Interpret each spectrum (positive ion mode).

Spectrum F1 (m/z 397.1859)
{361.166 [100]; 379.177 [95]; 333.171 [92]; 315.160 [81] "C19H23O4+"; 319.155 [64]; 273.149 [61]; 287.165 [61] "C18H23O3+"; 301.145 [55]; 255.138 [45] "C17H19O2+"; 171.117 [44] "C13H15+"; 107.085 [44] "C8H11+"; 119.086 [42] "C9H11+"; 203.106 [41] "C13H15O2+"; 343.155 [40]; 133.101 [38] "C10H13+"; 173.096 [38] "C12H13O+"; 145.101 [38] "C11H13+"; 297.149 [37] "C19H21O3+"}
ID: Likely formula C20H28O8 ([M+H]+, ion C20H29O8+). Confidence 0.97. It comes off at 6.5 min.

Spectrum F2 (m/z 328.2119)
{155.107 [100] "C9H15O2+"; 311.149 [32]; 293.138 [30]; 265.144 [29] "C15H21O4+"; 283.154 [23] "C15H23O5+"; 293.175 [17] "C17H25O4+"; 247.133 [17] "C15H19O3+"; 113.096 [16] "C7H13O+"; 287.126 [14]; 279.123 [13]; 233.117 [13] "C14H17O3+"; 97.065 [12] "C6H9O+"; 251.127 [11] "C14H19O4+"; 95.085 [11] "C7H11+"; 205.123 [10]; 229.182 [10]; 107.085 [10] "C8H11+"; 191.106 [9]}
ID: Likely formula C17H26O5 ([M+NH4]+, ion C17H30NO5+). Confidence 0.80. It comes off at 6.5 min.

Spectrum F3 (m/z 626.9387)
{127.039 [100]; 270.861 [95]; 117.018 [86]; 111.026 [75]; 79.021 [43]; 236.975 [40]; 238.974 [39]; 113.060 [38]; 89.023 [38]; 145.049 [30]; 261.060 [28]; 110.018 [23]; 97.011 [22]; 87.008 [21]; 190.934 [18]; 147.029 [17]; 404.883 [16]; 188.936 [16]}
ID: Low-mass fragments fit 147.029 C5H7O5+, 145.049 C6H9O4+, 127.039 C6H7O3+, 117.018 C4H5O4+, 113.060 C6H9O2+, 89.023 C3H5O3+, 87.008 C3H3O3+. Formula: undetermined. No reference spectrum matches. It comes off at 6.5 min.

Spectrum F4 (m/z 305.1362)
{305.137 [100] "C15H22NaO5+ (precursor)"; 287.165 [16]; 259.133 [8]; 287.130 [8]; 269.155 [7]; 243.138 [7]; 199.112 [7] "C14H15O+"; 259.169 [6]; 241.158 [6]; 171.117 [6] "C13H15+"; 185.132 [5] "C14H17+"; 93.070 [5] "C7H9+"; 157.101 [5] "C12H13+"; 173.132 [5] "C13H17+"; 177.090 [5]; 159.117 [5] "C12H15+"; 241.123 [5]; 203.106 [5] "C13H15O2+"}
ID: Ion formula probably C15H22NaO5+. Confidence 0.59. It comes off at 6.6 min.

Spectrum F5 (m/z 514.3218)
{215.128 [100] "C11H19O4+"; 259.154 [14] "C13H23O5+"; 303.180 [11]; 479.285 [9] "C23H43O10+"; 89.060 [9] "C4H9O2+"; 133.086 [5] "C6H13O3+"; 125.096 [5] "C8H13O+"; 347.206 [5]; 97.101 [4] "C7H13+"; 391.232 [3]; 197.117 [2]}
ID: Likely formula C23H44O11 ([M+NH4]+, ion C23H48NO11+). Confidence 0.88. It comes off at 6.6 min.
Ranked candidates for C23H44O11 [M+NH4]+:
  15% O=C(O)CCCCCCCC(=O)OCCOCCOCCOCCOCCOCCOCCO (in silico)
  7% O=C(CCCCCCCC(=O)OCCOCCOCCOCCO)OCCOCCOCCO (in silico)
  78% something else

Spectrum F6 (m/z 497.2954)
{215.128 [100] "C11H19O4+"; 259.154 [13] "C13H23O5+"; 303.180 [11] "C15H27O6+"; 89.060 [10] "C4H9O2+"; 125.096 [7] "C8H13O+"; 97.101 [6] "C7H13+"; 133.086 [4] "C6H13O3+"; 347.207 [4]; 197.117 [3]; 99.044 [3]; 107.085 [3]; 135.080 [2]; 148.076 [2]}
ID: Likely formula C23H44O11 ([M+H]+, ion C23H45O11+). Confidence 0.86. It comes off at 6.6 min.
Ranked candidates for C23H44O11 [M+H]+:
  8% O=C(CCCCCCCC(=O)OCCOCCOCCOCCO)OCCOCCOCCO (in silico)
  5% O=C(O)CCCCCCCC(=O)OCCOCCOCCOCCOCCOCCOCCO (in silico)
  87% something else

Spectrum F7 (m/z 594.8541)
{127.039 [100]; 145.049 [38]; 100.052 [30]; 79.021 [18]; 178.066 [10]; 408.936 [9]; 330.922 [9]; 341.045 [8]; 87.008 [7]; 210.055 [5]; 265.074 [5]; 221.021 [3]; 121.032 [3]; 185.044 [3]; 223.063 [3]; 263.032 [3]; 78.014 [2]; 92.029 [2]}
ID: Low-mass fragments fit 145.049 C6H9O4+, 127.039 C6H7O3+, 87.008 C3H3O3+. Formula: undetermined. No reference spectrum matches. It comes off at 6.6 min.

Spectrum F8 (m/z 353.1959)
{335.147 [100]; 289.142 [95] "C17H21O4+"; 317.174 [83] "C19H25O4+"; 307.153 [73] "C17H23O5+"; 335.184 [71] "C19H27O5+"; 289.179 [69] "C18H25O3+"; 317.137 [69]; 243.138 [60] "C16H19O2+"; 271.169 [60] "C18H23O2+"; 159.117 [58] "C12H15+"; 275.127 [54] "C16H19O4+"; 261.148 [52] "C16H21O3+"; 145.101 [48] "C11H13+"; 173.096 [47] "C12H13O+"; 171.116 [47] "C13H15+"; 187.112 [45] "C13H15O+"; 205.122 [45] "C13H17O2+"; 229.123 [44]}
ID: Ion formula probably C19H29O6+. Confidence 0.88. It comes off at 6.7 min.
Ranked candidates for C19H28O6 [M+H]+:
  7% 2-O-n-Butyrylpseudomajucin, CCCC(=O)OC1CC23OC(=O)CC2(CC2(O)OCC3(C)C2C)C1C
  4% CC(C)C(=O)OC1CC23OC(=O)CC2(CC2(O)OCC3(C)C2C)C1C
  89% something else

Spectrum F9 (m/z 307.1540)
{261.148 [100] "C16H21O3+"; 307.153 [87] "C17H23O5+ (precursor)"; 121.101 [45] "C9H13+"; 289.179 [44]; 109.101 [31] "C8H13+"; 243.138 [31] "C16H19O2+"; 289.143 [30] "C17H21O4+"; 151.075 [27] "C9H11O2+"; 271.169 [25]; 215.143 [20] "C15H19O+"; 145.101 [19] "C11H13+"; 109.065 [18] "C7H9O+"; 159.117 [17] "C12H15+"; 173.096 [16] "C12H13O+"; 247.132 [15] "C15H19O3+"; 119.085 [15] "C9H11+"; 189.127 [15] "C13H17O+"; 171.117 [15] "C13H15+"}
ID: Likely formula C17H22O5 ([M+H]+, ion C17H23O5+). Confidence 0.77. It comes off at 6.9 min.

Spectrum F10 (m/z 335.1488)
{335.147 [100] "C18H23O6+ (precursor)"; 317.175 [85]; 317.138 [64] "C18H21O5+"; 271.169 [54]; 299.164 [50]; 271.133 [46] "C17H19O3+"; 289.143 [43] "C17H21O4+"; 275.128 [38] "C16H19O4+"; 243.137 [36] "C16H19O2+"; 289.179 [35]; 229.122 [32] "C15H17O2+"; 257.153 [31] "C17H21O2+"; 157.101 [31] "C12H13+"; 145.101 [29] "C11H13+"; 299.128 [29] "C18H19O4+"; 171.116 [27] "C13H15+"; 159.117 [26] "C12H15+"; 185.132 [24] "C14H17+"}
ID: Likely formula C18H22O6 ([M+H]+, ion C18H23O6+). Confidence 0.73. It comes off at 6.9 min.

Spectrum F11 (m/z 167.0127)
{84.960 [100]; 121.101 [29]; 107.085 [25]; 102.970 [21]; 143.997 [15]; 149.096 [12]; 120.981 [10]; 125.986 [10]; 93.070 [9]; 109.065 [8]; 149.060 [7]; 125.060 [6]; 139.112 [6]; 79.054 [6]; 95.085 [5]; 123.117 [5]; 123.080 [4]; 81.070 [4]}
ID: Likely inorganic or metal-containing ion. This scan alone may not settle the call. Confidence 0.78. It comes off at 6.9 min.

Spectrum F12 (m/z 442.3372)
{117.091 [100] "C6H13O2+"; 175.133 [43] "C9H19O3+"; 425.310 [15] "C21H45O8+"; 233.175 [14] "C12H25O4+"; 424.279 [11]; 401.154 [8]; 115.075 [8] "C6H11O2+"; 290.202 [7]; 289.199 [7]; 251.185 [5] "C12H27O5+"; 107.086 [4]; 193.142 [4]; 407.168 [4]; 99.080 [3]; 101.096 [3]; 109.065 [3]; 393.153 [3]; 131.085 [3]}
ID: [M+NH4]+ of C21H44O8, probably PPG (7), CC(O)COC(C)COC(C)COC(C)COC(C)COC(C)COC(C)CO. Confidence 0.72. It comes off at 7.0 min.
Ranked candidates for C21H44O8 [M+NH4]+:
  72% PPG (7), CC(O)COC(C)COC(C)COC(C)COC(C)COC(C)COC(C)CO
  4% CC(O)COCC(C)OCC(C)OCC(C)OCC(C)OCC(C)OCC(C)O
  24% something else

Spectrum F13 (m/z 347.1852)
{347.185 [100] "C20H27O5+ (precursor)"; 329.176 [65]; 329.138 [43]; 283.170 [42] "C19H23O2+"; 311.165 [31]; 301.181 [30] "C19H25O3+"; 301.144 [26] "C18H21O4+"; 283.134 [24]; 255.138 [17] "C17H19O2+"; 269.154 [17] "C18H21O2+"; 119.085 [17] "C9H11+"; 159.117 [17] "C12H15+"; 107.085 [17] "C8H11+"; 157.101 [17] "C12H13+"; 145.101 [16] "C11H13+"; 187.112 [15] "C13H15O+"; 93.070 [15] "C7H9+"; 133.101 [15] "C10H13+"}
ID: Ion formula C20H27O5+; adduct and structure open. Confidence 1.00. It comes off at 7.0 min.

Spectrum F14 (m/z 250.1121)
{182.049 [100] "C6H8N5S+"; 250.112 [65] "C11H16N5S+ (precursor)"; 194.049 [13] "C7H8N5S+"; 190.122 [5]; 134.046 [3]; 165.023 [2]; 97.065 [2]}
ID: [M+H]+ of C11H15N5S, probably N-(3-methylbut-2-enyl)-2-methylsulfanyl-7H-purin-6-amine, CSc1nc(NCC=C(C)C)c2[nH]cnc2n1. Confidence 0.76. It comes off at 7.1 min.
Ranked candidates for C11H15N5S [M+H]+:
  76% N-(3-methylbut-2-enyl)-2-methylsulfanyl-7H-purin-6-amine, CSc1nc(NCC=C(C)C)c2[nH]cnc2n1
  24% something else

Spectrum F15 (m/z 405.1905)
{405.191 [100] "C22H29O7+ (precursor)"; 387.176 [53]; 341.174 [44] "C21H25O4+"; 369.167 [42]; 359.186 [30] "C21H27O5+"; 323.164 [30] "C21H23O3+"; 93.070 [27] "C7H9+"; 281.153 [27] "C19H21O2+"; 145.101 [27] "C11H13+"; 107.085 [26] "C8H11+"; 313.180 [26] "C20H25O3+"; 109.065 [25] "C7H9O+"; 159.117 [24] "C12H15+"; 295.169 [24] "C20H23O2+"; 133.101 [24] "C10H13+"; 323.201 [23]; 299.164 [23] "C19H23O3+"; 121.101 [23] "C9H13+"}
ID: Likely formula C22H28O7 ([M+H]+, ion C22H29O7+). Confidence 0.87. It comes off at 7.2 min.

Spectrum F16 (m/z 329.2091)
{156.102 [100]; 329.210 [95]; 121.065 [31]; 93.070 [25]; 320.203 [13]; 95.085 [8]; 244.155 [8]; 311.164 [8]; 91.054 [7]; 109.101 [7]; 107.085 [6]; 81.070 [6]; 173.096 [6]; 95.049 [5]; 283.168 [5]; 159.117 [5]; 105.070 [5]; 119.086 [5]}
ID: Low-mass fragments fit 173.096 C12H13O+, 121.065 C8H9O+, 109.101 C8H13+, 107.085 C8H11+, 95.085 C7H11+, 95.049 C6H7O+, 93.070 C7H9+, 91.054 C7H7+, 81.070 C6H9+. Formula: undetermined. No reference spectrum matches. It comes off at 7.2 min.

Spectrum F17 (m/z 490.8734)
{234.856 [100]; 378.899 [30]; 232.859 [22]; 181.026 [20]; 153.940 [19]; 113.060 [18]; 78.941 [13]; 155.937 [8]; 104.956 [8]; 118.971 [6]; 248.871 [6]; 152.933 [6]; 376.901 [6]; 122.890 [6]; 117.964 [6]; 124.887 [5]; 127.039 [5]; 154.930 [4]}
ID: Low-mass fragments fit 127.039 C6H7O3+, 113.060 C6H9O2+. Formula: undetermined. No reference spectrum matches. It comes off at 7.4 min.

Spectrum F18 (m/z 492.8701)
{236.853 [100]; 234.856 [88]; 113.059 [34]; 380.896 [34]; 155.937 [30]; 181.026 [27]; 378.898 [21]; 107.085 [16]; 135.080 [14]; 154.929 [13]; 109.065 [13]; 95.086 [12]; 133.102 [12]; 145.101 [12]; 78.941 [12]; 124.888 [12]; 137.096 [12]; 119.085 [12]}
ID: Low-mass fragments fit 145.101 C11H13+, 137.096 C9H13O+, 135.080 C9H11O+, 133.102 C10H13+, 119.085 C9H11+, 113.059 C6H9O2+, 109.065 C7H9O+, 107.085 C8H11+, 95.086 C7H11+. Formula: undetermined. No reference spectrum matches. It comes off at 7.4 min.

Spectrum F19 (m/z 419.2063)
{227.127 [100] "C12H19O4+"; 213.111 [80] "C11H17O4+"; 401.220 [74]; 125.096 [58] "C8H13O+"; 175.097 [57] "C8H15O4+"; 83.086 [54] "C6H11+"; 189.112 [49] "C9H17O4+"; 97.101 [43] "C7H13+"; 111.080 [40] "C7H11O+"; 231.121 [33]; 245.137 [29]; 135.080 [26] "C9H11O+"; 355.190 [26] "C22H27O4+"; 237.002 [26]; 157.086 [25] "C8H13O3+"; 107.085 [23] "C8H11+"; 383.213 [21]; 383.190 [20]}
ID: Ion formula probably C23H31O7+. Confidence 0.86. It comes off at 7.4 min.

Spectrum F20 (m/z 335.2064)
{229.143 [100] "C12H21O4+"; 125.096 [12] "C8H13O+"; 317.174 [11]; 97.101 [9] "C7H13+"; 303.182 [8]; 271.169 [8]; 107.085 [8] "C8H11+"; 215.128 [7] "C11H19O4+"; 299.164 [6]; 135.080 [6] "C9H11O+"; 289.179 [6]; 119.085 [5] "C9H11+"; 145.101 [5] "C11H13+"; 299.200 [4]; 317.137 [4]; 95.085 [4] "C7H11+"; 81.070 [4] "C6H9+"; 159.117 [4] "C12H15+"}
ID: [M+H]+ of C16H30O7; a weak lead is O=C(O)CCCCCCCCC(=O)OCCOCCOCCO or something close to it. Confidence 0.51. It comes off at 7.5 min.
Ranked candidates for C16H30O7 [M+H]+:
  10% O=C(O)CCCCCCCCC(=O)OCCOCCOCCO
  90% something else

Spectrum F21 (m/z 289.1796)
{271.108 [100]; 213.127 [96] "C15H17O+"; 289.177 [90] "C18H25O3+ (precursor)"; 231.138 [74] "C15H19O2+"; 243.114 [56]; 151.075 [40] "C9H11O2+"; 271.169 [29] "C18H23O2+"; 195.117 [26] "C15H15+"; 261.123 [24]; 109.065 [23] "C7H9O+"; 185.132 [22] "C14H17+"; 157.101 [17] "C12H13+"; 203.117 [14]; 173.096 [12] "C12H13O+"; 171.116 [12] "C13H15+"; 187.111 [12] "C13H15O+"; 119.085 [12] "C9H11+"; 229.158 [11] "C16H21O+"}
ID: Ion formula C18H25O3+; adduct and structure open. Confidence 0.99. It comes off at 7.6 min.

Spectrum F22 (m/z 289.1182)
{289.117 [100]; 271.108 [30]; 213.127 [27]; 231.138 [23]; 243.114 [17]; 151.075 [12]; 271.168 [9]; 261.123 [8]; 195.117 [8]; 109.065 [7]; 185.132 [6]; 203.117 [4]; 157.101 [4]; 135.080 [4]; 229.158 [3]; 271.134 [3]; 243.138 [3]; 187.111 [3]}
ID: Likely formula C15H16N2O4 ([M+H]+, ion C15H17N2O4+). It comes off at 7.6 min.

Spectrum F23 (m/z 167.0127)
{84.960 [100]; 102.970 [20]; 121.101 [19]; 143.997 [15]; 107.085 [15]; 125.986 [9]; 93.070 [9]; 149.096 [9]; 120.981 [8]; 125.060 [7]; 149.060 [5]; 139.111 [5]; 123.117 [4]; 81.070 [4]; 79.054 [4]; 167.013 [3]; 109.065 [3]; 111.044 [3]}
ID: Likely inorganic or metal-containing ion. This scan alone may not settle the call. Confidence 0.78. It comes off at 7.6 min.

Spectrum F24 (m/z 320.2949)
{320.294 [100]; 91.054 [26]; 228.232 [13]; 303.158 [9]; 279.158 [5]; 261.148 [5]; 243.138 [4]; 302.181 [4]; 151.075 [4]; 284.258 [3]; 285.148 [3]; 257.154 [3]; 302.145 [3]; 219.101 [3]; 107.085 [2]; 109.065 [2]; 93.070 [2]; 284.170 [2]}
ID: Ion formula probably C21H38NO+. This spectrum alone may not be enough to confirm it. It comes off at 7.7 min.

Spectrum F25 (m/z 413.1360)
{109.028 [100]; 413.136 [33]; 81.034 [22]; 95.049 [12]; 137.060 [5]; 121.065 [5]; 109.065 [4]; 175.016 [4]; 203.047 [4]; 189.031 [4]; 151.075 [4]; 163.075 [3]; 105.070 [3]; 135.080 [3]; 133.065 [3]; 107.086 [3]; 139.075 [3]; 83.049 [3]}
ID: Formula candidates: C19H26O8P+, score 0.68; C20H26ClO7+, score 0.15; C24H22NaO5+, score 0.14. Top candidate: [M+H]+ of C19H25O8P. Under C19H26O8P+: peaks explained: 175.016 C6H8O4P+, 137.060 C8H9O2+, 121.065 C8H9O+, 109.065 C7H9O+, 109.028 C6H5O2+, 95.049 C6H7O+, 81.034 C5H5O+. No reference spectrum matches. It comes off at 7.7 min.

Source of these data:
Source given for the study: environmental samples
Instrument: Q Exactive
Preparation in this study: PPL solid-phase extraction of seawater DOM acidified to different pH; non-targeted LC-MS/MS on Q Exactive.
Sample: treatment: sample pH 5 before extraction; extract: PPL solid-phase extraction at pH 5; setting: coastal pier, seawater; material: seawater dissolved organic matter
Project: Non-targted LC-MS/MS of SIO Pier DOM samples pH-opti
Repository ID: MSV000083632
